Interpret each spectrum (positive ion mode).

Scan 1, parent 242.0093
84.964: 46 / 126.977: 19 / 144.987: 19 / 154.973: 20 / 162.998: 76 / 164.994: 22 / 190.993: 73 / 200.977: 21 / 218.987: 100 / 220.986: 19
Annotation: Reads as inorganic or metal-containing ion. It comes off at 0.3 min.

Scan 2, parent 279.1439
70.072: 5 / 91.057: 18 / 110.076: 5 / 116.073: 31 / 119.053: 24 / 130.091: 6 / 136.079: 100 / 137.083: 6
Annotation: Tentative composition C12H23O7+. The call may need more than this one scan. Much of the strong signal is not assigned to this ion. It comes off at 1.6 min.

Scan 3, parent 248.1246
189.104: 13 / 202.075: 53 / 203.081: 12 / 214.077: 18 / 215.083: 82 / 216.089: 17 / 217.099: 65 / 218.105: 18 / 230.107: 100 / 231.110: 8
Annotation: Reads as metal adduct ion. It comes off at 2.5 min.

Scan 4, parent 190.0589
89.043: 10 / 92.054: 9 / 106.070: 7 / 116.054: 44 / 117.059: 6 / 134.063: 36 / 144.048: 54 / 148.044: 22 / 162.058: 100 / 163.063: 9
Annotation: Reads as aluminium adduct ion (AlC10H11O2+). It comes off at 2.7 min.

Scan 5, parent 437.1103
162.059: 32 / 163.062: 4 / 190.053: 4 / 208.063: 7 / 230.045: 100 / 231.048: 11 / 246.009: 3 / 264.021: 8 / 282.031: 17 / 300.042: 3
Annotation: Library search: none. Formula: undetermined. It comes off at 2.7 min.

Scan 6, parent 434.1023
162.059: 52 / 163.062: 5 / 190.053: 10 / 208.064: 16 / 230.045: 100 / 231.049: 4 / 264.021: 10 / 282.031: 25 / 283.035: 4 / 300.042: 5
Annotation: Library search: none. Ranked ion formulas (unconfirmed): C19H20N3O7S+ (100% of fragment height). It comes off at 2.7 min.

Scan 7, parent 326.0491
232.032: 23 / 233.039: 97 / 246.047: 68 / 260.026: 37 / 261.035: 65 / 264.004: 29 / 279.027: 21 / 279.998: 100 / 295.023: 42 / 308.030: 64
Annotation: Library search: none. Ranked ion formulas (unconfirmed): C17H10ClFN3O+ (77% of fragment height). It comes off at 2.8 min.

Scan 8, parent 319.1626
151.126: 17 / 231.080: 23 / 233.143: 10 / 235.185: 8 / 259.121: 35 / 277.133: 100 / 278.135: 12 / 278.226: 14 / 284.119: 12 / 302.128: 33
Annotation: Reads as metal adduct ion. It comes off at 2.9 min.

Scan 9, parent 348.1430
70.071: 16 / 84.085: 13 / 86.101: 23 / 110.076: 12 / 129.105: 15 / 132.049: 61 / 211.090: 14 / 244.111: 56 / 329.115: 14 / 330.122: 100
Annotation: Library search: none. Formula: undetermined. It comes off at 3.0 min.

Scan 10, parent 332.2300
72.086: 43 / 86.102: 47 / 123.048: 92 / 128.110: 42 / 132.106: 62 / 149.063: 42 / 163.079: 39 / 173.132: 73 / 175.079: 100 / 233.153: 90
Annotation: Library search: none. Formula: undetermined. It comes off at 3.1 min.

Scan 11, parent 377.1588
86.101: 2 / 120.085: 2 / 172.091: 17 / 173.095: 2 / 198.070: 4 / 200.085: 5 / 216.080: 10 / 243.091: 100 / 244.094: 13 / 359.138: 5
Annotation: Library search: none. Formula: undetermined. It comes off at 3.2 min.

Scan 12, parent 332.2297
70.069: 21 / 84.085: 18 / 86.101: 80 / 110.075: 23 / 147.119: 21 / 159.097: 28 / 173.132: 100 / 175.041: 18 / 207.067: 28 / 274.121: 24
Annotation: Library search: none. Formula: undetermined. It comes off at 3.4 min.

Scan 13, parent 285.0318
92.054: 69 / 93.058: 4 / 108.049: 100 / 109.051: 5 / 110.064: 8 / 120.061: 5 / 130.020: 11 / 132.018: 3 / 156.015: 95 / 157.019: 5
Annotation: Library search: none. Ranked ion formulas (unconfirmed): C7H14N2O6PS+ (83% of fragment height). It comes off at 3.5 min.

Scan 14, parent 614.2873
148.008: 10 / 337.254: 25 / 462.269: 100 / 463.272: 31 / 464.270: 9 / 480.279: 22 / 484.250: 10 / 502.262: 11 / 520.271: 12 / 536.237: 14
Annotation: [M+NH4]+ of C26H45NO10S2; a weak lead is 3-Sulfocholyltaurine, CC(CCC(=O)NCCS(=O)(=O)O)C1CCC2C3C(O)CC4CC(OS(=O)(=O)O)CCC4(C)C3CC(O)C12C or something close to it. Class: Steroids and steroid derivatives. The selected precursor is its M+1 isotope peak. It comes off at 4.1 min.

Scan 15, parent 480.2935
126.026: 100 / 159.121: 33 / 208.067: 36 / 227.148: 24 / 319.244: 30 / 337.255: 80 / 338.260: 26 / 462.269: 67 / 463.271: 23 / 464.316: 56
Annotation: Tentative composition C26H42NO7+. The call may need more than this one scan. Much of the strong signal is not assigned to this ion. It comes off at 4.1 min.

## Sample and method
Organism or sample type: Mus musculus
MS platform: impact
Run details: time: day 35 post-infection; latitude and longitude as deposited: 32.84 N, 117.26 W; extract: 50% methanol; material: feces; health: healthy; method: LC-MS C18 positive ESI, maXis Impact; infection phase: post; treatment: uninfected control
